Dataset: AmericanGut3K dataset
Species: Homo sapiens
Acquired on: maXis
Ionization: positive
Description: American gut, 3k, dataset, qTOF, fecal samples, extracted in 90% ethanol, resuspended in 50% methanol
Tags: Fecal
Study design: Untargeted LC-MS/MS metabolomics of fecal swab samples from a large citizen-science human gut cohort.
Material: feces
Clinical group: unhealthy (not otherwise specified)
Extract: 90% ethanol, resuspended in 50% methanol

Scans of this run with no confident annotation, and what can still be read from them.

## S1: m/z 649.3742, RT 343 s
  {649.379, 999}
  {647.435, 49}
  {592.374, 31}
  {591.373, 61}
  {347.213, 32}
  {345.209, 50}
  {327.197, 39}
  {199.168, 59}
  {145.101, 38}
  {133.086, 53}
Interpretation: Ion formula probably C30H58NaO13+. This scan alone may not settle the call.

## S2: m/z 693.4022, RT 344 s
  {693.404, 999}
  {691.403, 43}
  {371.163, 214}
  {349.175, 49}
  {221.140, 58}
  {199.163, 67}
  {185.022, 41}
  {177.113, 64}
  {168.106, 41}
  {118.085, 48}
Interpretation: Ion formula probably C32H62NaO14+. This ion alone may not settle the call.

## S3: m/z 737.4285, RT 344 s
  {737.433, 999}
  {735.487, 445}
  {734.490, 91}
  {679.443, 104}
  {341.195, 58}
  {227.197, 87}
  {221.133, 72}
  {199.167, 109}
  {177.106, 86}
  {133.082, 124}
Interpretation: Composition C34H66NaO15+; not identified further. This ion alone may not settle the call.

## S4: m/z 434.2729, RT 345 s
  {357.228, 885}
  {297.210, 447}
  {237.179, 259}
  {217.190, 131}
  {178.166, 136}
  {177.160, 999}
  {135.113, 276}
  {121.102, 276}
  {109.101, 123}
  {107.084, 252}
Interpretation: Composition C21H40NO8+; not identified further. This scan alone may not settle the call. Some main peaks are unassigned, so the spectrum may be mixed.

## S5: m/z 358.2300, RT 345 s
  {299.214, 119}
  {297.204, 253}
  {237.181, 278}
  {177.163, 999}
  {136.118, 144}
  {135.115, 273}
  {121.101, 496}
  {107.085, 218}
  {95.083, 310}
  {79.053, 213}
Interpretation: By mass alone: 121.101 C9H13+, 107.085 C8H11+, 79.053 C6H7+.

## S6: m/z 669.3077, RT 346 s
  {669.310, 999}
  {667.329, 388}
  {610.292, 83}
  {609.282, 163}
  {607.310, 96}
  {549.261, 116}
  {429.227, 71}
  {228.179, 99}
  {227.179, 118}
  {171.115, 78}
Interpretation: Ion formula probably C31H50NaO14+. This scan alone may not settle the call.

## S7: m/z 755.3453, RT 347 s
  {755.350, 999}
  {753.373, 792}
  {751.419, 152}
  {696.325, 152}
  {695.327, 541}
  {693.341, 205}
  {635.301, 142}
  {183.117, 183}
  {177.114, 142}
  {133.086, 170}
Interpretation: No annotation.

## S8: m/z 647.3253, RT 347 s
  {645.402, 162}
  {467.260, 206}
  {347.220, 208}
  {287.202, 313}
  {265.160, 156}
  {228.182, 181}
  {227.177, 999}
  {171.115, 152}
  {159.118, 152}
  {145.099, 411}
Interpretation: Precursor loses C6H12O6 to 467.260. Ion formula probably C31H51O14+. This ion alone may not settle the call.

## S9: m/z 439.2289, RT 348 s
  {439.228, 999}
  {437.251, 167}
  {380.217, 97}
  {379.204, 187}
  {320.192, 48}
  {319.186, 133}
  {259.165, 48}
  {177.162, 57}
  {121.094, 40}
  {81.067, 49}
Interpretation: Precursor loses C6H12O6 to 259.165. Ion formula probably C21H36NaO8+. This scan alone may not settle the call.

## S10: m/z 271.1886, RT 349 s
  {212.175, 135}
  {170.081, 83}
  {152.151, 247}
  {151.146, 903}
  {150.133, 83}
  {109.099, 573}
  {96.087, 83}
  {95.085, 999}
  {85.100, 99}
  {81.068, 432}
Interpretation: Ion formula probably C15H27O4+. This scan alone may not settle the call. Some main peaks are unassigned, so the spectrum may be mixed.

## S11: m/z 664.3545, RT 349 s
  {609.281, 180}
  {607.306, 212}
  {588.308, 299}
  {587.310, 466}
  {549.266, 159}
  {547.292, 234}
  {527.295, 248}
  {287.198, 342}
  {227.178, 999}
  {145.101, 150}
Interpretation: Ion formula probably C31H54NO14+. This ion alone may not settle the call. Confidence 0.80.

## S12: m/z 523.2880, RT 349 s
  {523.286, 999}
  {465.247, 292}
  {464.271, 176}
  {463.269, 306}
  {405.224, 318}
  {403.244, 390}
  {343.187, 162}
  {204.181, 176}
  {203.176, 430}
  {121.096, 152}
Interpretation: Peaks explained: 463.269 C26H39O7+, 403.244 C22H36NaO5+, 343.187 C19H28NaO4+. Ion formula probably C26H44NaO9+. Confidence 0.73.

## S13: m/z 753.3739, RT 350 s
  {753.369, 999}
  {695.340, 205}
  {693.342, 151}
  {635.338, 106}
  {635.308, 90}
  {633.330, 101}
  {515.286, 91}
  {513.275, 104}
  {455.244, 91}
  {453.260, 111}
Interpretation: Unknown.

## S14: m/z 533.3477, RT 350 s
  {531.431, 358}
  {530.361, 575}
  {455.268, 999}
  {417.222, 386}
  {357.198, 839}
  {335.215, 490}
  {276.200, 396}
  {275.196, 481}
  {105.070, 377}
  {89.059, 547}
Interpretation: By mass alone: 105.070 C8H9+, 89.059 C4H9O2+.

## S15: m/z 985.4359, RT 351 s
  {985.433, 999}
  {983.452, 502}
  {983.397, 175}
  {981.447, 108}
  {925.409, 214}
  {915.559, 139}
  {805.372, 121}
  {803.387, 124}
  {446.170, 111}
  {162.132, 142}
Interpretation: Precursor loses C6H12O6 to 805.372.
